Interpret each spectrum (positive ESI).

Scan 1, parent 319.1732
strong (>30%): 129.0174 [C5H5O4+] 143.0331 [C6H7O4+] 185.0798 [C9H13O4+]
medium (5-30%): 121.0640 [C8H9O+] 135.0797 [C9H11O+] 153.0900 [C9H13O2+] 165.0092 181.0851 287.1619 301.1777
Annotation: Ion C15H27O7+, likely [M+H]+ of C15H26O7; structure open. Retention time: 9.2 min.

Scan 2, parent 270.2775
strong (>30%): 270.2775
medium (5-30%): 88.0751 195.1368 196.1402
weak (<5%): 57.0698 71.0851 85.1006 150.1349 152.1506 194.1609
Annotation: Ion C17H36NO+, likely [M+H]+ of C17H35NO; structure open. Retention time: 9.2 min.

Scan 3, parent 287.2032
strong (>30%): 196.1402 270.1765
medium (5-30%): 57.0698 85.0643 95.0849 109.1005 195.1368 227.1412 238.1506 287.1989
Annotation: Precursor loses NH3 to 270.1765, C3H9NO2 to 196.1402. Small ions: 109.1005 C8H13+, 95.0849 C7H11+, 85.0643 C5H9O+, 57.0698 C4H9+. Retention time: 9.2 min.

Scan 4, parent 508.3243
strong (>30%): 104.1063 [C5H14NO+] 508.3244 [C28H46NO7+ (precursor)]
medium (5-30%): 60.0806 [C3H10N+] 132.1011 [C6H14NO2+]
weak (<5%): 73.0280 81.0694 86.0958 [C5H12N+] 95.0850 109.1007 135.1162
Annotation: Tentatively CCC=CCC=CCC=CCC=CCC=CCC(=O)OCC(O)COC(OCC[N+](C)(C)C)C(=O)[O-] or a related isomer (C28H45NO7, [M+H]+). Retention time: 9.3 min.
Chance of each structure for C28H45NO7 [M+H]+: CCC=CCC=CCC=CCC=CCC=CCC(=O)OCC(O)COC(OCC[N+](C)(C)C)C(=O)[O-], p=45% | something else, p=55%

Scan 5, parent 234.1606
strong (>30%): 83.0850 [C6H11+] 234.1606 [C12H25ClNO+ (precursor)]
medium (5-30%): 69.0695 [C5H9+] 81.0694 [C6H9+] 97.1006 [C7H13+] 100.0750 [C5H10NO+] 114.0906 [C6H12NO+] 163.1470 181.1577 198.1842 [C12H24NO+ (loss of HCl)]
Annotation: Tentatively 12-chlorododecanamide, NC(=O)CCCCCCCCCCCCl or a related isomer (C12H24ClNO, [M+H]+). Retention time: 9.3 min.
Chance of each structure for C12H24ClNO [M+H]+: 12-chlorododecanamide, NC(=O)CCCCCCCCCCCCl, p=66% | something else, p=34%

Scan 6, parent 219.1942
strong (>30%): 57.0698 [C4H9+] 89.0591 101.0955 [C6H13O+]
medium (5-30%): 55.0542 [C4H7+] 83.0850 [C6H11+] 107.0696 [C4H11O3+] 145.1214 [C8H17O2+ (loss of C4H10O)] 159.1158 163.1323 [C8H19O3+ (loss of C4H8)]
weak (<5%): 145.1004
Annotation: Likely 1-[2-(2-butoxyethoxy)ethoxy]butane, CCCCOCCOCCOCCCC (C12H26O3, [M+H]+). Likely class: Organooxygen compounds. Retention time: 9.3 min.
Chance of each structure for C12H26O3 [M+H]+: 1-[2-(2-butoxyethoxy)ethoxy]butane, CCCCOCCOCCOCCCC, p=72% | something else, p=28%

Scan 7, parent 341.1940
strong (>30%): 81.0693 [C6H9+] 207.1001 [C12H15O3+] 235.0947 245.1522 [C16H21O2+ (loss of C2H8O4)] 263.1992 [C17H27O2+ (loss of CH2O4)] 273.1465 [C17H21O3+ (loss of CH8O3)] 291.1931
medium (5-30%): 95.0849 [C7H11+] 121.1005 [C9H13+] 267.1181
Annotation: Ion C18H29O6+, likely [M+H]+ of C18H28O6; structure open. Retention time: 9.3 min.

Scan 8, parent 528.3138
strong (>30%): 119.0848 [C9H11+] 131.0848 [C10H11+] 133.1004 [C10H13+] 145.1003 [C11H13+] 159.1158 [C12H15+] 173.1315 [C13H17+] 215.1781 [C16H23+] 229.1935 [C17H25+] 239.1777 [C18H23+] 257.1881 [C18H25O+]
Annotation: Best ion formula, uncertain: C27H46NO9+. Retention time: 9.3 min.

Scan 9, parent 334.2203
strong (>30%): 115.0746 [C6H11O2+] 129.0901 [C7H13O2+]
medium (5-30%): 69.0695 [C5H9+] 119.0847 [C9H11+] 125.0952 [C8H13O+] 129.0538 [C6H9O3+] 147.1160 [C11H15+] 157.1212 [C9H17O2+] 165.0901 [C10H13O2+] 193.1212
Annotation: Ion C16H32NO6+, likely [M+NH4]+ of C16H28O6; structure open. Retention time: 9.4 min.

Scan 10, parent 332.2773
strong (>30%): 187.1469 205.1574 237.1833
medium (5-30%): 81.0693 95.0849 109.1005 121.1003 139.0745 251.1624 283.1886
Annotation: Ion C18H38NO4+, likely [M+NH4]+ of C18H34O4; structure open. Some main peaks are unassigned, so the spectrum may be mixed. Retention time: 9.4 min.

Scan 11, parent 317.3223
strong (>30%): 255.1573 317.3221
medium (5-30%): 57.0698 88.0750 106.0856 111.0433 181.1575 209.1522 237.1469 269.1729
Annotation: The ion is C19H42NO2+. What was isolated is the M+1 isotope of that ion. Retention time: 9.4 min.

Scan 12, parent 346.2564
strong (>30%): 57.0698 [C4H9+] 91.0536 [C7H7+] 95.0849 [C7H11+] 109.1003 [C8H13+] 211.2043 [C14H27O+] 251.1992 [C16H27O2+ (loss of C2H9NO3)] 261.1834 [C17H25O2+ (loss of CH11NO3)] 279.1940 [C17H27O3+ (loss of CH9NO2)] 297.2045 [C17H29O4+ (loss of CH7NO)]
medium (5-30%): 81.0694 [C6H9+]
Annotation: Ion C18H36NO5+, likely [M+NH4]+ of C18H32O5; structure open. Retention time: 9.4 min.

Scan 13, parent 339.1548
strong (>30%): 95.0851 [C7H11+] 109.1006 [C8H13+] 119.0849 [C9H11+] 121.1002 [C9H13+] 247.1681 [C16H23O2+ (loss of C3HNaO2)] 261.1840 275.1626 [C17H23O3+ (loss of C2HNaO)] 289.1783 307.1882 339.1555 [C19H24NaO4+ (precursor)]
Annotation: Best ion formula, uncertain: C19H24NaO4+. This ion alone may not settle the call. Retention time: 9.4 min.

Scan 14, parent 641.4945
strong (>30%): 67.0540 [C5H7+] 81.0694 [C6H9+] 93.0692 [C7H9+] 95.0849 [C7H11+] 105.0693 [C8H9+] 107.0848 [C8H11+] 109.1006 [C8H13+] 121.1003 [C9H13+] 135.1160 [C10H15+] 149.1317 [C11H17+]
Annotation: Ion C37H69O8+, likely [M+H]+ of C37H68O8; structure open. Retention time: 9.4 min.

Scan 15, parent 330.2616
strong (>30%): 269.2652 281.2093 [C17H29O3+ (loss of CH7NO)]
medium (5-30%): 95.0849 [C7H11+] 109.1005 [C8H13+] 121.1004 [C9H13+] 135.1160 [C10H15+] 217.1936 [C16H25+] 235.2041 [C16H27O+ (loss of C2H9NO3)] 253.2146 [C16H29O2+ (loss of C2H7NO2)] 268.2617 [C17H34NO+ (loss of CH2O3)]
Annotation: Ion C18H36NO4+, likely [M+NH4]+ of C18H32O4; structure open. Retention time: 9.4 min.

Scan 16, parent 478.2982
strong (>30%): 125.0953 [C8H13O+] 203.1264 [C10H19O4+] 259.1524 [C13H23O5+] 443.2615 [C23H39O8+ (loss of H2O + NH3)]
medium (5-30%): 97.1005 [C7H13+] 107.0849 [C8H11+] 153.0900 [C9H13O2+] 171.1006 [C9H15O3+] 189.1109 [C9H17O4+] 227.1261 [C12H19O4+]
Annotation: Best ion formula, uncertain: C23H44NO9+. Retention time: 9.5 min.

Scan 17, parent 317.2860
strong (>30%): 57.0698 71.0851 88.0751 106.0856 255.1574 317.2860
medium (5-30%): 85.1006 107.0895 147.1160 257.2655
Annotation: The ion is C18H38NO3+. What was isolated is the M+1 isotope of that ion. Retention time: 9.5 min.

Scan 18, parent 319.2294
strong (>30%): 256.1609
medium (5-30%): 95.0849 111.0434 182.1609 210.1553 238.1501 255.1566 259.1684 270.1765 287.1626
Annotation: Small ions: 111.0434 C6H7O2+, 95.0849 C7H11+. Retention time: 9.5 min.

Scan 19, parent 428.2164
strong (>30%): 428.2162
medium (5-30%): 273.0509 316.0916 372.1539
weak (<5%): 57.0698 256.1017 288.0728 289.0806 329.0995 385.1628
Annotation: Tentative formulas, best first: C24H34N3S2+ (85% of fragment height); C23H30N3O5+ (74% of fragment height). The first would be C24H33N3S2 as [M+H]+. Assuming C24H34N3S2+: fragment formulas: 372.1539 C20H26N3S2+, 316.0916 C16H18N3S2+, 289.0806 C15H17N2S2+. Precursor loses C4H8 to 372.1539. Retention time: 9.5 min.

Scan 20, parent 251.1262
strong (>30%): 149.0225 [C8H5O3+]
medium (5-30%): 67.0539 [C5H7+] 81.0694 [C6H9+] 95.0849 [C7H11+] 109.1005 [C8H13+] 111.0433 [C6H7O2+] 121.1004 [C9H13+] 167.1056 [C10H15O2+ (loss of C4H4O2)] 177.0535 [C10H9O3+ (loss of C4H10O)] 233.1522
Annotation: Best ion formula, uncertain: C14H19O4+. May be an in-source fragment. Retention time: 9.5 min.

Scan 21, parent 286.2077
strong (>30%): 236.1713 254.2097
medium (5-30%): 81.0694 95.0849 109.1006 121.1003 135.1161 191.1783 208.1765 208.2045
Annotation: Best ion formula, uncertain: C16H29O4+. What was isolated is the M+1 isotope of that ion. Retention time: 9.5 min.

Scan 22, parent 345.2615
strong (>30%): 85.1006 [C6H13+] 95.0849 [C7H11+] 113.0953 [C7H13O+] 121.1004 [C9H13+] 139.1109 [C9H15O+] 165.1264 [C11H17O+] 277.2145 [C18H29O2+ (loss of CH8O3)] 295.2249 [C18H31O3+ (loss of CH6O2)] 309.2405 [C19H33O3+ (loss of 2 H2O)]
medium (5-30%): 185.1165 [C10H17O3+]
Annotation: A weak lead: FA 18:1;O3 methyl ester, C19H36O5, [M+H]+. Retention time: 9.5 min.

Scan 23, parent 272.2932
strong (>30%): 272.2933 [C17H38NO+ (precursor)]
medium (5-30%): 57.0699 [C4H9+] 62.0599 [C2H8NO+] 71.0851 [C5H11+] 85.1007 [C6H13+] 180.1453 212.1714 240.1662
weak (<5%): 156.1738 [C10H22N+] 211.1681
Annotation: Ion C17H38NO+, likely [M+H]+ of C17H37NO; structure open. Retention time: 9.5 min.

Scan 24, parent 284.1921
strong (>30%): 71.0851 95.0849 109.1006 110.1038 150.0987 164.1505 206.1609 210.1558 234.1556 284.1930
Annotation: The ion is C16H27O4+. What was isolated is the M+1 isotope of that ion. Retention time: 9.5 min.

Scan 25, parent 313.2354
strong (>30%): 95.0849 [C7H11+] 121.1004 [C9H13+] 249.1834 [C16H25O2+ (loss of C2H8O2)]
medium (5-30%): 81.0694 [C6H9+] 93.0693 [C7H9+] 107.0849 [C8H11+] 109.1005 [C8H13+] 133.1004 [C10H13+] 135.1160 [C10H15+] 231.1729 [C16H23O+ (loss of C2H10O3)]
Annotation: Tentatively dimethyl (E)-hexadec-7-enedioate, COC(=O)CCCCCC=CCCCCCCCC(=O)OC or a related isomer (C18H32O4, [M+H]+). Retention time: 9.5 min.
Chance of each structure for C18H32O4 [M+H]+: dimethyl (E)-hexadec-7-enedioate, COC(=O)CCCCCC=CCCCCCCCC(=O)OC, p=35% | something else, p=65%

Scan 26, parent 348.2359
strong (>30%): 83.0849 [C6H11+] 111.0797 [C7H11O+] 189.1110 [C9H17O4+] 249.1833 [C16H25O2+ (loss of CH9NO4)]
medium (5-30%): 129.0902 [C7H13O2+] 139.0746 [C8H11O2+] 143.1058 [C8H15O2+] 175.0955 [C8H15O4+] 207.1367 281.2091
Annotation: Ion C17H34NO6+, likely [M+NH4]+ of C17H30O6; structure open. Retention time: 9.6 min.

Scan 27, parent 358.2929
strong (>30%): 99.0434 [C5H7O2+] 358.2927 [C20H40NO4+ (precursor)]
medium (5-30%): 291.1936 309.2037
weak (<5%): 71.0488 95.0848 109.1006 139.1108 263.1991 299.2199 [C17H31O4+ (loss of C3H9N)]
Annotation: Ion C20H40NO4+, likely [M]+ of C20H40NO4; structure open. Retention time: 9.6 min.
Chance of each structure for C20H40NO4 [M]+: CCCCCCCCCCCC(=O)OC(CC[N+](C)(C)C)CC(=O)O (in silico), p=13% | something else, p=87%

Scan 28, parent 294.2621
strong (>30%): 71.0851 [C5H11+] 89.0591 151.0956 [C6H15O4+]
medium (5-30%): 57.0699 [C4H9+] 85.1006 [C6H13+] 133.0851 277.2361 [C15H33O4+ (loss of NH3)]
weak (<5%): 69.0695 72.8943 107.0694 [C4H11O3+]
Annotation: [M+NH4]+ of C15H32O4; best candidate, uncertain: 2-[2-(2-nonoxyethoxy)ethoxy]ethanol, CCCCCCCCCOCCOCCOCCO. Likely class: Organooxygen compounds. Retention time: 9.6 min.
Chance of each structure for C15H32O4 [M+NH4]+: 2-[2-(2-nonoxyethoxy)ethoxy]ethanol, CCCCCCCCCOCCOCCOCCO, p=52% | 2-[2-[2-(7-methyloctoxy)ethoxy]ethoxy]ethanol, CC(C)CCCCCCOCCOCCOCCO, p=3% | something else, p=45%

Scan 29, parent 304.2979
strong (>30%): 91.0536 [C7H7+] 136.1113 [C9H14N+] 304.2987 [C21H38N+ (precursor)]
medium (5-30%): 57.0698 [C4H9+] 72.0803 [C4H10N+] 212.2359 [C14H30N+ (loss of C7H8)]
weak (<5%): 58.0650 [C3H8N+] 71.0851 [C5H11+] 85.1005 [C6H13+] 109.1004
Annotation: Ion C21H38N+, likely [M]+ of C21H38N; structure open. Likely class: Benzene and substituted derivatives. Retention time: 9.6 min.
Chance of each structure for C21H38N [M]+: Benzododecinium, CCCCCCCCCCCC[N+](C)(C)Cc1ccccc1, p=30% | benzyl-dodecan-2-yl-dimethylazanium, CCCCCCCCCCC(C)[N+](C)(C)Cc1ccccc1, p=5% | something else, p=65%

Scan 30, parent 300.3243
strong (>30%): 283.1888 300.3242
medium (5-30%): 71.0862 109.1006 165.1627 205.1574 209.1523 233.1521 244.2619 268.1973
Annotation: Best ion formula, uncertain: C19H42NO+. This spectrum alone may not be enough to confirm it. Some main peaks are unassigned, so the spectrum may be mixed. Retention time: 9.6 min.

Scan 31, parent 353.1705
strong (>30%): 121.1004 [C9H13+] 271.1676 289.1779 303.1942 321.2050
medium (5-30%): 81.0694 [C6H9+] 95.0849 [C7H11+] 109.1006 [C8H13+] 131.0847 [C10H11+] 353.1726 [C17H30KO5+ (precursor)]
Annotation: Ion C17H30KO5+, likely [M+K]+ of C17H30O5; structure open. This ion alone may not settle the call. Retention time: 9.6 min.

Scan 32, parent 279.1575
strong (>30%): 149.0225 [C8H5O3+] 247.1684
medium (5-30%): 81.0694 [C6H9+] 95.0849 [C7H11+] 109.1006 [C8H13+] 121.1004 [C9H13+] 201.1626 [C15H21+ (loss of CH2O4)] 205.1211 [C13H17O2+ (loss of C3H6O2)] 219.1730 247.1319 [C15H19O3+ (loss of CH4O)]
Annotation: Ion C16H23O4+, likely [M+H]+ of C16H22O4; structure open. Likely class: Benzene and substituted derivatives. Retention time: 9.6 min.
Chance of each structure for C16H22O4 [M+H]+: MEHP, CCCCC(CC)COC(=O)c1ccccc1C(=O)O, p=30% | Dibutyl phthalate, CCCCOC(=O)c1ccccc1C(=O)OCCCC, p=10% | Octyl hydrogen phthalate, CCCCCCCCOC(=O)c1ccccc1C(=O)O, p=6% | something else, p=54%

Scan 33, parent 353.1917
strong (>30%): 353.1916 [C17H30NaO6+ (precursor)]
medium (5-30%): 81.0694 [C6H9+] 95.0850 [C7H11+] 107.0849 [C8H11+] 109.1006 [C8H13+] 119.0849 [C9H11+] 121.1005 [C9H13+] 275.1998 303.1941 321.2042
Annotation: Ion C17H30NaO6+, likely [M+Na]+ of C17H30O6; structure open. This ion alone may not settle the call. Retention time: 9.7 min.

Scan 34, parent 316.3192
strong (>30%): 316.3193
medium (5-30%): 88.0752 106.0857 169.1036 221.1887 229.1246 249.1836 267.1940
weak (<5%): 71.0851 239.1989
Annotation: Best ion formula, uncertain: C19H42NO2+. This scan alone may not settle the call. Retention time: 9.7 min.

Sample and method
Source given for the study: environmental samples
Sample: extract: PPL solid-phase extraction; method: laboratory 30; material: marine dissolved organic matter, PPL extract
Dataset: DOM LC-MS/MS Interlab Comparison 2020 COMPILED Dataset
